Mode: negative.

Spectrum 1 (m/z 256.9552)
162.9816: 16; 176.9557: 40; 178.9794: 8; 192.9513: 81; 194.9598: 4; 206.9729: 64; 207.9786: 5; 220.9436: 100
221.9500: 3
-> Reads as inorganic or metal-containing ion. Confidence 0.65.

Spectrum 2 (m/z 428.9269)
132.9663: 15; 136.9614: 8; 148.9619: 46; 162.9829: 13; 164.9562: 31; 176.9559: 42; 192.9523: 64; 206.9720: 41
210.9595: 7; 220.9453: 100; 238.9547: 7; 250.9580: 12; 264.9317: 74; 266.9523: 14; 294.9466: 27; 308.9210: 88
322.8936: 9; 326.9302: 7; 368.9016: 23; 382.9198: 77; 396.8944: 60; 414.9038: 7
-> Reads as inorganic or metal-containing ion. Confidence 0.65.

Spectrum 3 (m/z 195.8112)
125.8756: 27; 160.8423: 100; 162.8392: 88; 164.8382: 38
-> Reads as inorganic or metal-containing ion. Confidence 0.80.

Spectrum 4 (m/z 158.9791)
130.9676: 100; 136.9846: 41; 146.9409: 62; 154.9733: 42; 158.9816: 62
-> Reads as inorganic or metal-containing ion. Confidence 0.65.

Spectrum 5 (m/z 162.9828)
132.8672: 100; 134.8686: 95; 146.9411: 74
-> Reads as inorganic or metal-containing ion. Confidence 0.80.

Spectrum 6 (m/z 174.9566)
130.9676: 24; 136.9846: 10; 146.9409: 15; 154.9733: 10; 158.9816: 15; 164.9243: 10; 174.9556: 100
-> [M-H]- of CH6O6P2; best candidate, uncertain: Medronic acid, O=P(O)(O)CP(=O)(O)O.

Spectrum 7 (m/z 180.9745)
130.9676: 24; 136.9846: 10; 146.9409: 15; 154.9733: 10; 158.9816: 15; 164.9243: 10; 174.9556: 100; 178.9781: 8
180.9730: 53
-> Reads as inorganic or metal-containing ion. Confidence 0.65.

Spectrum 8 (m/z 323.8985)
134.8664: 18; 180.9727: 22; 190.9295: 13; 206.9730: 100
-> Reads as inorganic or metal-containing ion. Confidence 0.80.
